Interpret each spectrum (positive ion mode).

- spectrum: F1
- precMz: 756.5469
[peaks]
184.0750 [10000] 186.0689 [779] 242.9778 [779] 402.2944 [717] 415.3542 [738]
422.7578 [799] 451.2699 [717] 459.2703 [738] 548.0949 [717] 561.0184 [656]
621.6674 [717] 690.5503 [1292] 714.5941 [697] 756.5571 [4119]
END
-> C42H79NO8P+; most likely C42H78NO8P as [M+H]+. No structure assigned. Likely class: Glycerophospholipids. A better scan would help confirm this. RT 4.5 min.

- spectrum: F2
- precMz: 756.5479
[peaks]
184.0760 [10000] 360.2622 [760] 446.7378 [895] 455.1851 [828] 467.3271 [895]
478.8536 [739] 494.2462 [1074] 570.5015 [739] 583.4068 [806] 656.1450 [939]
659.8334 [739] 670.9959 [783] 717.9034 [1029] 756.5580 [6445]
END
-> C42H79NO8P+; most likely C42H78NO8P as [M+H]+. No structure assigned. Likely class: Glycerophospholipids. A better scan would help confirm this. RT 4.6 min.

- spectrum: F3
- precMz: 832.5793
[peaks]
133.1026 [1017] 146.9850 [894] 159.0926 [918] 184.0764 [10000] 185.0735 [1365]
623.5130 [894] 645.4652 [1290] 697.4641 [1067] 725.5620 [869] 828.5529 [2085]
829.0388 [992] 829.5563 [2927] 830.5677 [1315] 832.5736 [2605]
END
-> A weak lead: PC 40:7, C48H82NO8P, [M+H]+. A better scan would help confirm this. RT 4.6 min.

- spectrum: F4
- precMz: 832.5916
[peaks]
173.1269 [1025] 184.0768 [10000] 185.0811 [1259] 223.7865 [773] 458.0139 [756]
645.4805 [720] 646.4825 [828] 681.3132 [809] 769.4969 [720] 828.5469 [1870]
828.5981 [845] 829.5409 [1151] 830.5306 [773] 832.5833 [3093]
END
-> Peaks explained: 646.4825 C35H69NO7P+, 645.4805 C36H70O7P+, 184.0768 C12H10NO+. Tentative composition C48H83NO8P+. RT 4.7 min.

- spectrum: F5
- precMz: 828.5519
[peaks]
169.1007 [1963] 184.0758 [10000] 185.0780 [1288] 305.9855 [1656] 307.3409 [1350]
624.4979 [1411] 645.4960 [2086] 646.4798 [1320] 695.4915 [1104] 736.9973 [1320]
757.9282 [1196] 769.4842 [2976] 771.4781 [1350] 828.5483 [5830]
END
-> Peaks explained: 769.4842 C45H70O8P+, 184.0758 C12H10NO+. Tentative composition C48H79NO8P+. RT 4.7 min.

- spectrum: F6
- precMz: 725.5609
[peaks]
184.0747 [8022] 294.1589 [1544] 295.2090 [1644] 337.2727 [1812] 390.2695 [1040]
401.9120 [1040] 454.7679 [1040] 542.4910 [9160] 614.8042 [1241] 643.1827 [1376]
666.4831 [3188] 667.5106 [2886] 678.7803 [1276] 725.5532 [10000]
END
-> A weak lead: SM 36:4;O2, C41H77N2O6P, [M+H]+. RT 4.7 min.

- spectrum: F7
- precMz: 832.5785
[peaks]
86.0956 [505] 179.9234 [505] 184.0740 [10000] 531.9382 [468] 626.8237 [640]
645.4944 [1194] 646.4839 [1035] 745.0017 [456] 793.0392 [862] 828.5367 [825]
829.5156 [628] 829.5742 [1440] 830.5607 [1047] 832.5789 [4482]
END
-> A weak lead: PC 40:7, C48H82NO8P, [M+H]+. A better scan would help confirm this. RT 4.7 min.

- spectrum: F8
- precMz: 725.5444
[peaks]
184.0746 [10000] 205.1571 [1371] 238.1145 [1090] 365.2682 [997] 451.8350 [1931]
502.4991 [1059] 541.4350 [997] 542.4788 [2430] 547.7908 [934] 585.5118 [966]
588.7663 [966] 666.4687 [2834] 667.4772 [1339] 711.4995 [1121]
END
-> Neutral losses: C3H9N to 666.4687. RT 4.7 min.

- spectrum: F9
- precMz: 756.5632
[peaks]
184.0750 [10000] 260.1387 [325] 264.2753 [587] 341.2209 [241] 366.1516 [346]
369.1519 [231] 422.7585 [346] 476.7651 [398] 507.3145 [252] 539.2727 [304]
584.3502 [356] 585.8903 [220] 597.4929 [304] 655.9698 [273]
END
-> A weak lead: PC 34:3, C42H78NO8P, [M+H]+. A better scan would help confirm this. RT 4.7 min.

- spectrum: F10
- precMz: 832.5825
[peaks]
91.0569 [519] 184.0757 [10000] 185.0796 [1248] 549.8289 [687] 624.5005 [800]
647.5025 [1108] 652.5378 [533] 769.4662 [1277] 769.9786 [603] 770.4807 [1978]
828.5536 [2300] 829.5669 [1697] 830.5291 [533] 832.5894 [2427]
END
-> Likely the lipid PC 40:7 (C48H82NO8P, [M+H]+). RT 4.8 min.

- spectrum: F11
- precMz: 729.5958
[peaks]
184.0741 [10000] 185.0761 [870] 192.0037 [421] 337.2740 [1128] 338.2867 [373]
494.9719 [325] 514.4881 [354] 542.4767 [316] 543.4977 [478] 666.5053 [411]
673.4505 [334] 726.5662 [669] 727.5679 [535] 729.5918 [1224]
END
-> C41H82N2O6P+; most likely C41H81N2O6P as [M+H]+. No structure assigned. Likely class: Sphingolipids. RT 4.8 min.

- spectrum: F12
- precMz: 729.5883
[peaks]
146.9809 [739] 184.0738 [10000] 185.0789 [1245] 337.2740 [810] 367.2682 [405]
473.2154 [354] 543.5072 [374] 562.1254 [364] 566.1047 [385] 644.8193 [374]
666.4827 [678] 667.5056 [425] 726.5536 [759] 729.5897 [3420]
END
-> Likely the lipid SM 36:2;O2 (C41H81N2O6P, [M+H]+). RT 4.8 min.

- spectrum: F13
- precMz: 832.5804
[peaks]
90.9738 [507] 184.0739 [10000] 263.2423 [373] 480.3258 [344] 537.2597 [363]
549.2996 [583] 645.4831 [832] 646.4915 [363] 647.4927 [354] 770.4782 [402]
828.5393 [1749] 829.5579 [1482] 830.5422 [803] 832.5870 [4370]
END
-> Tentative composition C48H83NO8P+. RT 4.8 min.

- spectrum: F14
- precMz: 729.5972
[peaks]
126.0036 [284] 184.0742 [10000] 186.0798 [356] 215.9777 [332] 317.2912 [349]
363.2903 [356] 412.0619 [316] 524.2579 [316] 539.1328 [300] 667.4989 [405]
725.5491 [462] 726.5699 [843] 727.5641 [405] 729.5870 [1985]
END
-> Likely the lipid SM 36:2;O2 (C41H81N2O6P, [M+H]+). RT 4.9 min.

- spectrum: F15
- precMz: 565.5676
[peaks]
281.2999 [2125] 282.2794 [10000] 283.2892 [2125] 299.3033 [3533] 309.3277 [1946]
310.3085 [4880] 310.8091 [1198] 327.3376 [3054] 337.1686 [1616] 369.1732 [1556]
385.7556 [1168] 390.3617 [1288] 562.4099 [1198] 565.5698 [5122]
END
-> Assigned ions: 310.3085 C20H40NO+, 282.2794 C18H36NO+. Tentative composition C36H73N2O2+. RT 4.9 min.
Chance of each structure for C36H72N2O2 [M+H]+: 0.33 N-[2-(hexadecanoylamino)ethyl]octadecanamide, CCCCCCCCCCCCCCCCCC(=O)NCCNC(=O)CCCCCCCCCCCCCCC; 0.09 N-[4-(hexadecanoylamino)butyl]hexadecanamide, CCCCCCCCCCCCCCCC(=O)NCCCCNC(=O)CCCCCCCCCCCCCCC; 0.58 other

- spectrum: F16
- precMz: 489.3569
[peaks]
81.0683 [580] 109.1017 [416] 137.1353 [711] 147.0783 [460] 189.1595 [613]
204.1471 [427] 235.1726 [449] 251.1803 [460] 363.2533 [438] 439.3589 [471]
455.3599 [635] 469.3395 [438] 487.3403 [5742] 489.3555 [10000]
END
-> The ion is C30H49O5+. A better scan would help confirm this. RT 5.0 min.

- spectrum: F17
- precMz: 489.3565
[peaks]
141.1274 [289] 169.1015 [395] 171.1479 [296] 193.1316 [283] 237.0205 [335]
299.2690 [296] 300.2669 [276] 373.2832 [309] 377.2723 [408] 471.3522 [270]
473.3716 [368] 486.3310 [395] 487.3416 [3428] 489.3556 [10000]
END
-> The ion is C30H49O5+. A better scan would help confirm this. RT 5.1 min.

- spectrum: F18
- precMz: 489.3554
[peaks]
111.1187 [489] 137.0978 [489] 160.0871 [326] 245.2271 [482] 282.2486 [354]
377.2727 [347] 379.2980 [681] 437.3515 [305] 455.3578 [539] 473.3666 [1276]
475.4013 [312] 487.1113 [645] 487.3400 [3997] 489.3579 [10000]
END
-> The ion is C30H49O5+. A better scan would help confirm this. RT 5.1 min.

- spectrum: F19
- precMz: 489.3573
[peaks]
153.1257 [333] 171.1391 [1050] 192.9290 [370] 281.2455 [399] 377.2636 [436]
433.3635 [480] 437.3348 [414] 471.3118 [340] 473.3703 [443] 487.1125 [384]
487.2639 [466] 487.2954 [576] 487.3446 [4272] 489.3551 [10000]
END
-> The ion is C30H49O5+. A better scan would help confirm this. RT 5.1 min.

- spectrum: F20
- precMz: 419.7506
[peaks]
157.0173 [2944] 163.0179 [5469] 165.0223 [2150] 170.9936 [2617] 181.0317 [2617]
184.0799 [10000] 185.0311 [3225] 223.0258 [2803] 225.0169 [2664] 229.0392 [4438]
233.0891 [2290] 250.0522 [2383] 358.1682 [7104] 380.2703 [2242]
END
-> Not annotated. RT 5.1 min.

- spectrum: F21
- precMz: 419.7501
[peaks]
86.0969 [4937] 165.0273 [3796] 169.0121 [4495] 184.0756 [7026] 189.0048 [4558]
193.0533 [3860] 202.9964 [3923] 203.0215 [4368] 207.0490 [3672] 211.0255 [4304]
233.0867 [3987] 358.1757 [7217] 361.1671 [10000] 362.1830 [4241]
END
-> Small ions: 86.0969 C5H12N+. RT 5.1 min.

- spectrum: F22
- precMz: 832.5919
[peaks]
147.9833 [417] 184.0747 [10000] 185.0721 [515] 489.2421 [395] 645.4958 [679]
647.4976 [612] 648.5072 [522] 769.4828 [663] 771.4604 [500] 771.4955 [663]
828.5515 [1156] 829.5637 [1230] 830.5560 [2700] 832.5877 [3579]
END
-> Likely the lipid PC 40:7 (C48H82NO8P, [M+H]+). A better scan would help confirm this. RT 5.1 min.

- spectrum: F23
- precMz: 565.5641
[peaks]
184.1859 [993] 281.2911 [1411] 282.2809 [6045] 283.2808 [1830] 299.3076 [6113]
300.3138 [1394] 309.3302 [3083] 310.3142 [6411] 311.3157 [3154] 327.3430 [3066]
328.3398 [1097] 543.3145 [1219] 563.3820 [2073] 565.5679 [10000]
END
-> Peaks explained: 310.3142 C20H40NO+, 299.3076 C18H39N2O+. Tentative composition C36H73N2O2+. RT 5.1 min.

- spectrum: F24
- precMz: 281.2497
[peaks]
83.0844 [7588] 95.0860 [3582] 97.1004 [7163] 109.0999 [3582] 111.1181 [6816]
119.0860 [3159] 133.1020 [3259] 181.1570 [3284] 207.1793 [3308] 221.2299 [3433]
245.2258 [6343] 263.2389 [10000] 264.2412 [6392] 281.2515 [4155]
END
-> Fragments: 263.2389 C18H31O+, 245.2258 C18H29+, 111.1181 C8H15+, 97.1004 C7H13+, 95.0860 C7H11+, 83.0844 C6H11+. A weak lead: FA 18:2, C18H32O2, [M+H]+. RT 5.2 min.

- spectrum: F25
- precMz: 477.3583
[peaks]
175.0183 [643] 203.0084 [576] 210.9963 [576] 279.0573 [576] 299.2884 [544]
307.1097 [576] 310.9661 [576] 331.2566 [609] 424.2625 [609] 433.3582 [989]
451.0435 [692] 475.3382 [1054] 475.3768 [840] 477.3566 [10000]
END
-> Tentative composition C29H49O5+. A better scan would help confirm this. RT 5.3 min.

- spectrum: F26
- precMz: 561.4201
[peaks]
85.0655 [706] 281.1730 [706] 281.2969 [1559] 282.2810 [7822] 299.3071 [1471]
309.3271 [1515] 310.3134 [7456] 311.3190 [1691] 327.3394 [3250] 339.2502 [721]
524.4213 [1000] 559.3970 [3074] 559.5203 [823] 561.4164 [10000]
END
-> Tentative composition C32H58NaO6+. A better scan would help confirm this. Some main peaks are unassigned, so the spectrum may be mixed. RT 5.4 min.

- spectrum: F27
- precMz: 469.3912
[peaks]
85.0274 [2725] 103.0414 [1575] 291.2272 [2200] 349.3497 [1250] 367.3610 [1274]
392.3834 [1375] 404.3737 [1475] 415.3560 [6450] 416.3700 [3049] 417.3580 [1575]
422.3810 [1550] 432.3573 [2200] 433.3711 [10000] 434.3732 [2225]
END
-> Tentative composition C28H53O5+. A better scan would help confirm this. RT 5.4 min.

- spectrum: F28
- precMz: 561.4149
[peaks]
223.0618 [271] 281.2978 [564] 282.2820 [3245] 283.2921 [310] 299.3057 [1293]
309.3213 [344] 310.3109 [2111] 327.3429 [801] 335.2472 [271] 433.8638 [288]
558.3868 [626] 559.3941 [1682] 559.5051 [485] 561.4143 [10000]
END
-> Tentative composition C32H58NaO6+. A better scan would help confirm this. RT 5.4 min.

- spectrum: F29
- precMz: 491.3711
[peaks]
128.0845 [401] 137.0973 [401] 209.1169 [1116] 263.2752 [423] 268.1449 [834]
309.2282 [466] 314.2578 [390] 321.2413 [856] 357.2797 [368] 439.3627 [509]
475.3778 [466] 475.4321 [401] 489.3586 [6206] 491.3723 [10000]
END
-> Tentative composition C30H51O5+. A better scan would help confirm this. RT 5.4 min.

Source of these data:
Sample origin: Homo sapiens
MS platform: maXis
Preparation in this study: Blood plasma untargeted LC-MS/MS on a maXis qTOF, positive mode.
Clinical group: after antibiotics
Method: LC-MS/MS positive mode maXis
Time: 060 min after dosing
Material: blood plasma
Treatment: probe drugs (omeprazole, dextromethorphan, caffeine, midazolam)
Project: INN - Drug Metabolism Blood
MassIVE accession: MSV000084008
